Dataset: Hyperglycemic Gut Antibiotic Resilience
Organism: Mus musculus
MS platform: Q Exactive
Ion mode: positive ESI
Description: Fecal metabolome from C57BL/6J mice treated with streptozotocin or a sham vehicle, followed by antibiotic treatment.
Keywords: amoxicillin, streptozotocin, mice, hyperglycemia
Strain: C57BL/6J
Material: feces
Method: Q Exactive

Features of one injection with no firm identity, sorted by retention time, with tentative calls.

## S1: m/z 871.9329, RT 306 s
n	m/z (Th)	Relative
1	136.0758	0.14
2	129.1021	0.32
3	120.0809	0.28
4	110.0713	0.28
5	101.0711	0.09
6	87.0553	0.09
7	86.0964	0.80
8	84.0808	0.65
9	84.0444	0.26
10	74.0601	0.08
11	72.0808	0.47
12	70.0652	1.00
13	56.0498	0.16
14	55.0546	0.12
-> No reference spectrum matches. No formula scored well. Low-mass fragments fit 110.0713 C5H8N3+, 86.0964 C5H12N+, 84.0808 C5H10N+, 84.0444 C4H6NO+, 72.0808 C4H10N+, 70.0652 C4H8N+, 56.0498 C3H6N+, 55.0546 C4H7+.

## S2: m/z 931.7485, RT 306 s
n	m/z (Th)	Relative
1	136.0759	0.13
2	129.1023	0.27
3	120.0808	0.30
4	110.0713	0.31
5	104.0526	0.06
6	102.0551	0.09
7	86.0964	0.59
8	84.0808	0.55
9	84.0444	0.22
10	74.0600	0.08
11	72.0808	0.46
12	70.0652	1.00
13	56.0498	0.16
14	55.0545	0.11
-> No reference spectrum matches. No formula scored well. Low-mass fragments fit 110.0713 C5H8N3+, 86.0964 C5H12N+, 84.0808 C5H10N+, 84.0444 C4H6NO+, 72.0808 C4H10N+, 70.0652 C4H8N+, 56.0498 C3H6N+, 55.0545 C4H7+.

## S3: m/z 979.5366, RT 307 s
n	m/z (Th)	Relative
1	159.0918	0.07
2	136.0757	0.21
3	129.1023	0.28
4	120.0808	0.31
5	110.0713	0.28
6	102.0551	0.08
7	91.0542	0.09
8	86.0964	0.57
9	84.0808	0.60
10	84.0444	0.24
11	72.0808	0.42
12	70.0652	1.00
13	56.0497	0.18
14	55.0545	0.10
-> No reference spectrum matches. No formula scored well. Low-mass fragments fit 110.0713 C5H8N3+, 86.0964 C5H12N+, 84.0808 C5H10N+, 84.0444 C4H6NO+, 72.0808 C4H10N+, 70.0652 C4H8N+, 56.0497 C3H6N+, 55.0545 C4H7+.

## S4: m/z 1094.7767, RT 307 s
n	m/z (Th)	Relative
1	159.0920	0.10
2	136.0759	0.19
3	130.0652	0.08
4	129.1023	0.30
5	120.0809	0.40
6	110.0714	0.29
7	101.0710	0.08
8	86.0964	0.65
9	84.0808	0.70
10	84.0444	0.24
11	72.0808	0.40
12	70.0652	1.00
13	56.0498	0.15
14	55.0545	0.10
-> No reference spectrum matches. No formula scored well. Low-mass fragments fit 110.0714 C5H8N3+, 86.0964 C5H12N+, 84.0808 C5H10N+, 84.0444 C4H6NO+, 72.0808 C4H10N+, 70.0652 C4H8N+, 56.0498 C3H6N+, 55.0545 C4H7+.

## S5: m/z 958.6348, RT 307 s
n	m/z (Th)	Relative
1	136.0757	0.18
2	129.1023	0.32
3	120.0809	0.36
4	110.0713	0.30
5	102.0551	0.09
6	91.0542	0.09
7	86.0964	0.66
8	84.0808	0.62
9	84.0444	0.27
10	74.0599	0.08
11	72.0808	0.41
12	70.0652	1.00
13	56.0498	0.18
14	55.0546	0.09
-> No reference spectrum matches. No formula scored well. Low-mass fragments fit 110.0713 C5H8N3+, 102.0551 C4H8NO2+, 86.0964 C5H12N+, 84.0808 C5H10N+, 84.0444 C4H6NO+, 72.0808 C4H10N+, 70.0652 C4H8N+, 56.0498 C3H6N+.

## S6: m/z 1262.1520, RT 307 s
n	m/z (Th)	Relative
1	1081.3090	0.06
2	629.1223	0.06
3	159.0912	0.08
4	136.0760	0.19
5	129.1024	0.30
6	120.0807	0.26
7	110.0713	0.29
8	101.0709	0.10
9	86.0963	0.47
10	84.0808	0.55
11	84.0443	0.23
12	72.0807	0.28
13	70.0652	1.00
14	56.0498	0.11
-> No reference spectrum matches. No formula scored well. Low-mass fragments fit 110.0713 C5H8N3+, 101.0709 C4H9N2O+, 86.0963 C5H12N+, 84.0808 C5H10N+, 84.0443 C4H6NO+, 72.0807 C4H10N+, 70.0652 C4H8N+, 56.0498 C3H6N+.

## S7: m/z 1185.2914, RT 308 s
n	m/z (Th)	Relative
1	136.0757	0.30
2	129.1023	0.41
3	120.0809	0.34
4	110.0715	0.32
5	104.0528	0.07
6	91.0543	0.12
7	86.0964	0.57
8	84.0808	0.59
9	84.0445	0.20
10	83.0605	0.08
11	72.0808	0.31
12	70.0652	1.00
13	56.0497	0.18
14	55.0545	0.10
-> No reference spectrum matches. No formula scored well. Low-mass fragments fit 91.0543 C7H7+, 86.0964 C5H12N+, 84.0808 C5H10N+, 84.0445 C4H6NO+, 72.0808 C4H10N+, 70.0652 C4H8N+, 56.0497 C3H6N+, 55.0545 C4H7+.

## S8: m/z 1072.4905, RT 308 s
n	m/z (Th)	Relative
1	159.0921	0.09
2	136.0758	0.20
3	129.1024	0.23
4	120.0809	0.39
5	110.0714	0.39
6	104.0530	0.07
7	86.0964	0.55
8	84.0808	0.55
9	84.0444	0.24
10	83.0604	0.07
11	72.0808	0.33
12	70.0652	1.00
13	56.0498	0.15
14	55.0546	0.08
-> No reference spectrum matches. No formula scored well. Low-mass fragments fit 159.0921 C10H11N2+, 110.0714 C5H8N3+, 86.0964 C5H12N+, 84.0808 C5H10N+, 84.0444 C4H6NO+, 72.0808 C4H10N+, 70.0652 C4H8N+, 56.0498 C3H6N+.

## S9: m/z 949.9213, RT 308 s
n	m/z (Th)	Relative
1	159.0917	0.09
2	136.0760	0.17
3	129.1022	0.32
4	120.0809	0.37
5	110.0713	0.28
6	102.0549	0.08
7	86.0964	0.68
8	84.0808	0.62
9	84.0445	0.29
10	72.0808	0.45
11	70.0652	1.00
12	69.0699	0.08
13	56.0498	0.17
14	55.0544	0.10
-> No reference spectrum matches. No formula scored well. Low-mass fragments fit 110.0713 C5H8N3+, 86.0964 C5H12N+, 84.0808 C5H10N+, 84.0445 C4H6NO+, 72.0808 C4H10N+, 70.0652 C4H8N+, 56.0498 C3H6N+, 55.0544 C4H7+.

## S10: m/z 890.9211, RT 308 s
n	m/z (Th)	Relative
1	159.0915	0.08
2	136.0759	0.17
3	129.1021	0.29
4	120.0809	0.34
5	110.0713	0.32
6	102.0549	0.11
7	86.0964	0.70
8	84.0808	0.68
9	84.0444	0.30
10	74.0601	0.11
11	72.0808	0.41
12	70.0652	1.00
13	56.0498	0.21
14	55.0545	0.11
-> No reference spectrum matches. No formula scored well. Low-mass fragments fit 110.0713 C5H8N3+, 86.0964 C5H12N+, 84.0808 C5H10N+, 84.0444 C4H6NO+, 72.0808 C4H10N+, 70.0652 C4H8N+, 56.0498 C3H6N+, 55.0545 C4H7+.

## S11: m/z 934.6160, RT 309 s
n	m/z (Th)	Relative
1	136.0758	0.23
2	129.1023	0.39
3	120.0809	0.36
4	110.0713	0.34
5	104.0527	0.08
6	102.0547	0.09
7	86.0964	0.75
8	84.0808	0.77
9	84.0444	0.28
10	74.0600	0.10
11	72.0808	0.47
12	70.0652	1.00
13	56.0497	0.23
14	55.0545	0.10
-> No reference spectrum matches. No formula scored well. Low-mass fragments fit 110.0713 C5H8N3+, 86.0964 C5H12N+, 84.0808 C5H10N+, 84.0444 C4H6NO+, 72.0808 C4H10N+, 70.0652 C4H8N+, 56.0497 C3H6N+, 55.0545 C4H7+.

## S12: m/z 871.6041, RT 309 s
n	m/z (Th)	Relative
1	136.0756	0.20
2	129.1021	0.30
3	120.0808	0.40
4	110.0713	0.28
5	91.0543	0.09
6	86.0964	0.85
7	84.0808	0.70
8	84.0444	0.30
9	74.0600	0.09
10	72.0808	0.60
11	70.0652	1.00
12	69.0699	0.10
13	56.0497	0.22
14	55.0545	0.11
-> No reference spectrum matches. No formula scored well. Low-mass fragments fit 110.0713 C5H8N3+, 86.0964 C5H12N+, 84.0808 C5H10N+, 84.0444 C4H6NO+, 72.0808 C4H10N+, 70.0652 C4H8N+, 56.0497 C3H6N+, 55.0545 C4H7+.

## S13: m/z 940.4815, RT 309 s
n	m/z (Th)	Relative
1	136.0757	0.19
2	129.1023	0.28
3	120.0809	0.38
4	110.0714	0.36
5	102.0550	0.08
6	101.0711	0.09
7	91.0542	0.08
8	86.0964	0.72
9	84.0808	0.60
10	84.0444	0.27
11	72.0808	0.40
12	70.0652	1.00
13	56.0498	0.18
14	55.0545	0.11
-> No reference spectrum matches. No formula scored well. Low-mass fragments fit 110.0714 C5H8N3+, 86.0964 C5H12N+, 84.0808 C5H10N+, 84.0444 C4H6NO+, 72.0808 C4H10N+, 70.0652 C4H8N+, 56.0498 C3H6N+, 55.0545 C4H7+.

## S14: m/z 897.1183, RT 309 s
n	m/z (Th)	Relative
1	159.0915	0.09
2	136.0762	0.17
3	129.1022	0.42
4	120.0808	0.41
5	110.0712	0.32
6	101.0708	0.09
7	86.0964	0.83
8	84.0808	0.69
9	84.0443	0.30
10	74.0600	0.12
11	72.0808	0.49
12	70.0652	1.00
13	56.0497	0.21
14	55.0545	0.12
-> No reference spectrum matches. No formula scored well. Low-mass fragments fit 110.0712 C5H8N3+, 86.0964 C5H12N+, 84.0808 C5H10N+, 84.0443 C4H6NO+, 72.0808 C4H10N+, 70.0652 C4H8N+, 56.0497 C3H6N+, 55.0545 C4H7+.

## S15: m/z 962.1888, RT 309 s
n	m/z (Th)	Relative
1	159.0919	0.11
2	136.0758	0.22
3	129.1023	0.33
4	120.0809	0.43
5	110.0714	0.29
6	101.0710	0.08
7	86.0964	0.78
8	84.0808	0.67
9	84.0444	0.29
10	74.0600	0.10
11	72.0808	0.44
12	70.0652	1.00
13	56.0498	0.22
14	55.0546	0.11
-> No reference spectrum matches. No formula scored well. Low-mass fragments fit 159.0919 C10H11N2+, 86.0964 C5H12N+, 84.0808 C5H10N+, 84.0444 C4H6NO+, 72.0808 C4H10N+, 70.0652 C4H8N+, 56.0498 C3H6N+, 55.0546 C4H7+.
